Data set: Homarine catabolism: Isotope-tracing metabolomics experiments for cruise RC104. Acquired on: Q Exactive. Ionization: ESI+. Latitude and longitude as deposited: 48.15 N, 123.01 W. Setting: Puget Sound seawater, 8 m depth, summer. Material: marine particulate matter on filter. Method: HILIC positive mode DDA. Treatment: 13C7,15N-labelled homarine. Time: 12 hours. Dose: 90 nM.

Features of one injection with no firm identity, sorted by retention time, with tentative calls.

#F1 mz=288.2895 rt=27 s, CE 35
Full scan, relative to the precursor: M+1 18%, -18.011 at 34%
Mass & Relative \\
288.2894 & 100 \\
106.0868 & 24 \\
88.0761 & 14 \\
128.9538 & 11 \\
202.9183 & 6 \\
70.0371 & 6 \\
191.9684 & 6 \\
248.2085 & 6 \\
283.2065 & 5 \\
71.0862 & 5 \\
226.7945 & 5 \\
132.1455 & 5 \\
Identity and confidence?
Ion formula C17H38NO2+; adduct and structure open.

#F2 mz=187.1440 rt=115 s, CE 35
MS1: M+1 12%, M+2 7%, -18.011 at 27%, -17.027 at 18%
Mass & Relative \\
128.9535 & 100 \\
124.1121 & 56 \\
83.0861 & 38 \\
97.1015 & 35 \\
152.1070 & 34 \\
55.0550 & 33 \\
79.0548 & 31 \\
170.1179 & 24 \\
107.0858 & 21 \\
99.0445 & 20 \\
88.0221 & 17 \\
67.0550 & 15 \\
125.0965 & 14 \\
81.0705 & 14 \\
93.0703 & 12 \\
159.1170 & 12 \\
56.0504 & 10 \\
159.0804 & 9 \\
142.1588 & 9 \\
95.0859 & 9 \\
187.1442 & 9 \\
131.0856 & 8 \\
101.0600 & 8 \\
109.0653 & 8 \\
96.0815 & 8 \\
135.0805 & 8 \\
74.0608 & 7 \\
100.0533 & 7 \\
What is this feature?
Likely formula C9H15NO2 ([M+NH4]+, ion C9H19N2O2+). Confidence 0.76.
Peak formulas, by exact mass: 55.0550 C4H7+ (loss of C5H12N2O2); 56.0504 C3H6N+ (loss of C6H13NO2); 67.0550 C5H7+ (loss of C4H12N2O2); 74.0608 C3H8NO+ (loss of C6H11NO); 79.0548 C6H7+ (loss of C3H12N2O2); 81.0705 C6H9+ (loss of C3H10N2O2); 83.0861 C6H11+ (loss of C3H8N2O2); 93.0703 C7H9+ (loss of C2H10N2O2); 95.0859 C7H11+ (loss of C2H8N2O2); 96.0815 C6H10N+ (loss of C3H9NO2); 97.1015 C7H13+ (loss of C2H6N2O2); 99.0445 C5H7O2+ (loss of C4H12N2); 101.0600 C5H9O2+ (loss of C4H10N2); 107.0858 C8H11+ (loss of CH8N2O2); 109.0653 C7H9O+ (loss of C2H10N2O); 124.1121 C8H14N+ (loss of CH5NO2); 125.0965 C8H13O+ (loss of CH6N2O); 152.1070 C9H14NO+ (loss of H2O + NH3); 170.1179 C9H16NO2+ (loss of NH3); 187.1442 C9H19N2O2+ precursor

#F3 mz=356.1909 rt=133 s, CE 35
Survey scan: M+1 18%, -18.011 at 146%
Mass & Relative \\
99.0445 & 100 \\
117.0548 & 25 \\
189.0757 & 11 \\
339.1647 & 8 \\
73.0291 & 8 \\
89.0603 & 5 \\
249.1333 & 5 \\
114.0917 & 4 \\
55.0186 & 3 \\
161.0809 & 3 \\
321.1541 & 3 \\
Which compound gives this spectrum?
Likely formula C14H26O9 ([M+NH4]+, ion C14H30NO9+). Class: Carboxylic acids and derivatives. Confidence 0.97.
Chance of each structure for C14H26O9 [M+NH4]+: O=C(O)CCOCCOCCOCCOCCOCCC(=O)O, p=0.30; something else, p=0.70
Peak formulas, by exact mass: 73.0291 C3H5O2+; 89.0603 C4H9O2+; 99.0445 C5H7O2+; 117.0548 C5H9O3+; 189.0757 C8H13O5+ (loss of C6H17NO4); 249.1333 C11H21O6+ (loss of C3H9NO3)

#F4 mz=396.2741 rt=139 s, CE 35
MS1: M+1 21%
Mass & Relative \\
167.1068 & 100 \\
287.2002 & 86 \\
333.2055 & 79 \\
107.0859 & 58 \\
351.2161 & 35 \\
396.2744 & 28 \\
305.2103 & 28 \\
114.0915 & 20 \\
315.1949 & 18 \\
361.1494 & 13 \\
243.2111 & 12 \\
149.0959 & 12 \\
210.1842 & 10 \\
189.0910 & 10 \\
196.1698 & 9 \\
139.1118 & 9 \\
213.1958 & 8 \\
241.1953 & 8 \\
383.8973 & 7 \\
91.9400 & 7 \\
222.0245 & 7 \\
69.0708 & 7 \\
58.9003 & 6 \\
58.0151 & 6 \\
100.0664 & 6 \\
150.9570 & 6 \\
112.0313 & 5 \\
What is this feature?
Ion formula C22H38NO5+; adduct and structure open.

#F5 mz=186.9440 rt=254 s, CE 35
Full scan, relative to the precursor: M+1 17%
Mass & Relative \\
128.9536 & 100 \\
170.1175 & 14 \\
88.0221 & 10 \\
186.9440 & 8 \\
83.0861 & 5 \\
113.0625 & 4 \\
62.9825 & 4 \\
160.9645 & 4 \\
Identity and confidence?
Likely inorganic or metal-containing ion. Confidence 0.80.

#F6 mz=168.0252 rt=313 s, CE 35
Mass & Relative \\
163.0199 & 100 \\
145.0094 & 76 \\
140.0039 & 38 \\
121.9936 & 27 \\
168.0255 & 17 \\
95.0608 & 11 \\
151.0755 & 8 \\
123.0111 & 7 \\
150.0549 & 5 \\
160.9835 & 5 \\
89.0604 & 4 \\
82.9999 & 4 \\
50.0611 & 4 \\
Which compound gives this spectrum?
Likely magnesium adduct ion: MgC4H6N3O3+. Confidence 0.63. The spectrum may be mixed.

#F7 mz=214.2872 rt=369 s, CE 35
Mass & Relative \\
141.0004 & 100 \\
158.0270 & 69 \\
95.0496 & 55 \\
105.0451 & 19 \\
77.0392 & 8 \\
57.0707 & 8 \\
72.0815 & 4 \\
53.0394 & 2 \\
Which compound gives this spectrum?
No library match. No confident formula. The spectrum may be mixed.

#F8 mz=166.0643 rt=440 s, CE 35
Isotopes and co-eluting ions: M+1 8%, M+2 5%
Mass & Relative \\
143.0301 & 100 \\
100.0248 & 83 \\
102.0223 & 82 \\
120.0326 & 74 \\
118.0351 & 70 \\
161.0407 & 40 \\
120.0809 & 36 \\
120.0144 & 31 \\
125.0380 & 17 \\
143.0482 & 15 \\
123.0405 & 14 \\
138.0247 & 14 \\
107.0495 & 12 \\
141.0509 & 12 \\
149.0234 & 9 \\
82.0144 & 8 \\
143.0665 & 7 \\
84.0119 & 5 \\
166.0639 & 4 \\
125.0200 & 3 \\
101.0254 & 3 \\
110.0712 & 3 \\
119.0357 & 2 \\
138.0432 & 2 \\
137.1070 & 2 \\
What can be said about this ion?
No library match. No confident formula. Low-mass fragments fit 107.0495 C7H7O+.
